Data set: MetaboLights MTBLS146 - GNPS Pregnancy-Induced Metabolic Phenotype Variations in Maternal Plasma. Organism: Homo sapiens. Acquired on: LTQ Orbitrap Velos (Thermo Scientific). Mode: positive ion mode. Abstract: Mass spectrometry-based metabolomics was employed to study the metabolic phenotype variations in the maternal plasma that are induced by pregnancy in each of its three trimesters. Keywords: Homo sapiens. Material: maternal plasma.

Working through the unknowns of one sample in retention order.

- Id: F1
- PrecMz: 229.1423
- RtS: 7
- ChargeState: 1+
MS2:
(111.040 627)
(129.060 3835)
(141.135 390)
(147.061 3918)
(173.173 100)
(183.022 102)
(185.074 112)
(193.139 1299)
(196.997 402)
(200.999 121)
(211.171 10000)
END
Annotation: The ion is C12H21O4+. This scan alone may not settle the call. Some main peaks are unassigned, so the spectrum may be mixed.

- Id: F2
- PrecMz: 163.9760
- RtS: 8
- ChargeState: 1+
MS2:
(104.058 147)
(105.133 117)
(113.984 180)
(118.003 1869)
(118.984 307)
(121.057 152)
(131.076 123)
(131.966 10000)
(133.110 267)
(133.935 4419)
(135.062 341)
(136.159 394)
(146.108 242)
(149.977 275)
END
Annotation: Reads as inorganic or metal-containing ion. This scan alone may not settle the call.

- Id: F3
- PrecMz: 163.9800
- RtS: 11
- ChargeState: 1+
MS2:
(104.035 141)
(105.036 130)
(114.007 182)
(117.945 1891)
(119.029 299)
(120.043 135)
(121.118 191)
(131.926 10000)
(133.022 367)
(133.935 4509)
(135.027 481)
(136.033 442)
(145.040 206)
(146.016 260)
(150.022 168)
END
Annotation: Reads as inorganic or metal-containing ion. This scan alone may not settle the call.

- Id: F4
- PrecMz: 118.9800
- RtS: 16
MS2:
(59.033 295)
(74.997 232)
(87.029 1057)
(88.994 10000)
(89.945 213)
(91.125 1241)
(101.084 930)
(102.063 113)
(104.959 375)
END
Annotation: Reads as inorganic or metal-containing ion. This scan alone may not settle the call.

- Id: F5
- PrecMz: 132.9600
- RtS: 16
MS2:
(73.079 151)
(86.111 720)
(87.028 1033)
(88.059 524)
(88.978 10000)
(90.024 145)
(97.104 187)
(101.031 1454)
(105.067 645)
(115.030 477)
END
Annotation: Reads as inorganic or metal-containing ion. This scan alone may not settle the call.

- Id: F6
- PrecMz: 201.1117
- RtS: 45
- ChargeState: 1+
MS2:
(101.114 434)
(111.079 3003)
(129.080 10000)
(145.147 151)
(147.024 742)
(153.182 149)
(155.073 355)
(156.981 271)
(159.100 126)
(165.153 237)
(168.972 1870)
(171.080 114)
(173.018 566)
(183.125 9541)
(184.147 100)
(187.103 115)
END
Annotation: Tentative composition C10H17O4+. This scan alone may not settle the call. Some main peaks are unassigned, so the spectrum may be mixed.

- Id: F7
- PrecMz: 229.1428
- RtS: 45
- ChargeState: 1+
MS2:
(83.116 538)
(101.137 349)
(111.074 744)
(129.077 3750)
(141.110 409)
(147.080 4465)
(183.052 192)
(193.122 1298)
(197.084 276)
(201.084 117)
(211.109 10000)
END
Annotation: Tentative composition C12H21O4+. This scan alone may not settle the call. Some main peaks are unassigned, so the spectrum may be mixed.

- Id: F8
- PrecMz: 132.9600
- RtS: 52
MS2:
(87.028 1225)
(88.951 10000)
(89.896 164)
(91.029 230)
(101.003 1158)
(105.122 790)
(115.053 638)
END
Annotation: Reads as inorganic or metal-containing ion. This scan alone may not settle the call.

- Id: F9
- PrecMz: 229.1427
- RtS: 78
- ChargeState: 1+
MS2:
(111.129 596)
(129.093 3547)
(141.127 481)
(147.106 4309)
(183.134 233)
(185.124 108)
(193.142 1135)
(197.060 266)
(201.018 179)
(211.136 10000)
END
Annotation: The ion is C12H21O4+. This scan alone may not settle the call.

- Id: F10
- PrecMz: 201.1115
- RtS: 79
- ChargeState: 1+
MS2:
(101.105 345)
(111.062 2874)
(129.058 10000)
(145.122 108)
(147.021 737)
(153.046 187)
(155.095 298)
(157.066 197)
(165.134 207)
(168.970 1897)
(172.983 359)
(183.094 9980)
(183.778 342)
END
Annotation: Tentative composition C10H17O4+. This scan alone may not settle the call. Some main peaks are unassigned, so the spectrum may be mixed.

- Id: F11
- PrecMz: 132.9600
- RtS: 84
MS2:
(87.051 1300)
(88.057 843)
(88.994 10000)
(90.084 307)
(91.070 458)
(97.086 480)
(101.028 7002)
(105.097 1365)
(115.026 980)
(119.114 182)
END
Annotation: Reads as inorganic or metal-containing ion. This scan alone may not settle the call.

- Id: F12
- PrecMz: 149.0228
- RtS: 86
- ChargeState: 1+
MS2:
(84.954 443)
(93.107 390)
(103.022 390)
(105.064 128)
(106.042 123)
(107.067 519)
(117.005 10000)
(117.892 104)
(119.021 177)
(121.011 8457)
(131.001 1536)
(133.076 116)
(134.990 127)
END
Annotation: Tentative composition C8H5O3+. This scan alone may not settle the call. Some main peaks are unassigned, so the spectrum may be mixed.

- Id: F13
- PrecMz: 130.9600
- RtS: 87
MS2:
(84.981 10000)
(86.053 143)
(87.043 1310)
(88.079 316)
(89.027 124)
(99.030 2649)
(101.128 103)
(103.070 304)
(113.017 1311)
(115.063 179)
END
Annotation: Reads as inorganic or metal-containing ion. This scan alone may not settle the call.

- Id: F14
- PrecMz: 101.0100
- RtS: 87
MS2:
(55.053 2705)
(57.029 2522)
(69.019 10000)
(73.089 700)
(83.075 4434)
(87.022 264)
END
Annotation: Reads as inorganic or metal-containing ion. This scan alone may not settle the call.

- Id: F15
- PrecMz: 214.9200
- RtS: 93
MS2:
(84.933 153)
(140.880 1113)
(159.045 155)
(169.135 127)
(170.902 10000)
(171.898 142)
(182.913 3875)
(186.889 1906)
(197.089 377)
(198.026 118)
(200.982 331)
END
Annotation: Reads as inorganic or metal-containing ion. This scan alone may not settle the call.
